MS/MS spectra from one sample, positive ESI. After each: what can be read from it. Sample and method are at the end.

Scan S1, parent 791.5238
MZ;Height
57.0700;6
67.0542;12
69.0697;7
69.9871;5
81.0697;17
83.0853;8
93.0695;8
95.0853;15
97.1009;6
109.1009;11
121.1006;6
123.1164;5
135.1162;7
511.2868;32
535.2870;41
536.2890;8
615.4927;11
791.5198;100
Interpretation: Neutral losses: C6H8O6 to 615.4927. Small ions: 135.1162 C10H15+, 123.1164 C9H15+, 109.1009 C8H13+, 97.1009 C7H13+, 95.0853 C7H11+, 93.0695 C7H9+, 83.0853 C6H11+, 81.0697 C6H9+, 69.0697 C5H9+, 67.0542 C5H7+, 57.0700 C4H9+. Retention 10.5 min.

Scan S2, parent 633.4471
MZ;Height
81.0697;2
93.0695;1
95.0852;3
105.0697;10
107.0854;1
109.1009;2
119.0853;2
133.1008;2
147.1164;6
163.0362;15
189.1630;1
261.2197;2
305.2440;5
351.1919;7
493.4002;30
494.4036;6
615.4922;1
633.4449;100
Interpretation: Likely formula C39H62O5 ([M+Na]+, ion C39H62NaO5+). Retention 10.6 min.
Annotated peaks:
  633.4449: C39H62NaO5+ (precursor)
  493.4002: C32H54NaO2+
  351.1919: C21H28NaO3+
  305.2440: C18H34NaO2+
  163.0362: C7H8NaO3+
  147.1164: C11H15+
  133.1008: C10H13+
  119.0853: C9H11+
  109.1009: C8H13+
  107.0854: C8H11+
  105.0697: C8H9+
  95.0852: C7H11+
  93.0695: C7H9+
  81.0697: C6H9+

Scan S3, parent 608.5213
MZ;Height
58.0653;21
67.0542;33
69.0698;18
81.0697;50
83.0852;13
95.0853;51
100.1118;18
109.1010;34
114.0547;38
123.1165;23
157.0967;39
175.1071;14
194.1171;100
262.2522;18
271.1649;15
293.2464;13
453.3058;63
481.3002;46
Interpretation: Small ions: 157.0967 C7H13N2O2+, 123.1165 C9H15+, 114.0547 C5H8NO2+, 109.1010 C8H13+, 100.1118 C6H14N+, 95.0853 C7H11+, 83.0852 C6H11+, 81.0697 C6H9+, 69.0698 C5H9+, 67.0542 C5H7+, 58.0653 C3H8N+. Retention 10.7 min.

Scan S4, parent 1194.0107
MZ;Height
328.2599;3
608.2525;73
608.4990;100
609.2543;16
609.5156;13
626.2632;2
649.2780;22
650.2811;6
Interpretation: Composition C76H134N2NaO6+; not identified further. This ion alone may not settle the call. Some main peaks are unassigned, so the spectrum may be mixed. Retention 10.9 min.

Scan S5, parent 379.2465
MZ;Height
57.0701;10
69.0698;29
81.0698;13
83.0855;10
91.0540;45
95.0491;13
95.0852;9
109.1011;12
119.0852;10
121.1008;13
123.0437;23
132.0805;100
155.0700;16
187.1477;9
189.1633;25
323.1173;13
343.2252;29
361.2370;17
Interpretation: Likely formula C22H34O5 ([M+H]+, ion C22H35O5+). Likely class: Prenol lipids. Retention 11.0 min.
Annotated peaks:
  361.2370: C22H33O4+
  343.2252: C22H31O3+
  189.1633: C14H21+
  187.1477: C14H19+
  155.0700: C8H11O3+
  123.0437: C7H7O2+
  119.0852: C9H11+
  109.1011: C8H13+
  95.0852: C7H11+
  95.0491: C6H7O+
  91.0540: C7H7+
  83.0855: C6H11+
  81.0698: C6H9+
  69.0698: C5H9+
  57.0701: C4H9+

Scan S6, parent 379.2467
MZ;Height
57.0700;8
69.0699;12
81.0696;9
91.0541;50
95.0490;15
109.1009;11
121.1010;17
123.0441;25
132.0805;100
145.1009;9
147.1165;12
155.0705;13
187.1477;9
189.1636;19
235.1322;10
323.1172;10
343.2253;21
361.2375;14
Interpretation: Likely formula C22H34O5 ([M+H]+, ion C22H35O5+). Likely class: Prenol lipids. Retention 11.6 min.
Annotated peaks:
  361.2375: C22H33O4+
  343.2253: C22H31O3+
  235.1322: C14H19O3+
  189.1636: C14H21+
  187.1477: C14H19+
  155.0705: C8H11O3+
  147.1165: C11H15+
  145.1009: C11H13+
  123.0441: C7H7O2+
  109.1009: C8H13+
  95.0490: C6H7O+
  91.0541: C7H7+
  81.0696: C6H9+
  69.0699: C5H9+
  57.0700: C4H9+

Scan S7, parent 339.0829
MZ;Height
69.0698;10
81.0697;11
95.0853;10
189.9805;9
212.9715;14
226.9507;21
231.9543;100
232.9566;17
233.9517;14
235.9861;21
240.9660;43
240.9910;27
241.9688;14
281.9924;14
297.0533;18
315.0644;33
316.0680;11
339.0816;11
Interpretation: Small ions: 95.0853 C7H11+, 81.0697 C6H9+, 69.0698 C5H9+. Retention 12.2 min.

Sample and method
Organism: Alternaria
Mass spectrometer: Q Exactive
Sample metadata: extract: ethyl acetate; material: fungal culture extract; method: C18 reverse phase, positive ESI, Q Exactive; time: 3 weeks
Project: Chemical and Genetic Fungal Diversity
Repository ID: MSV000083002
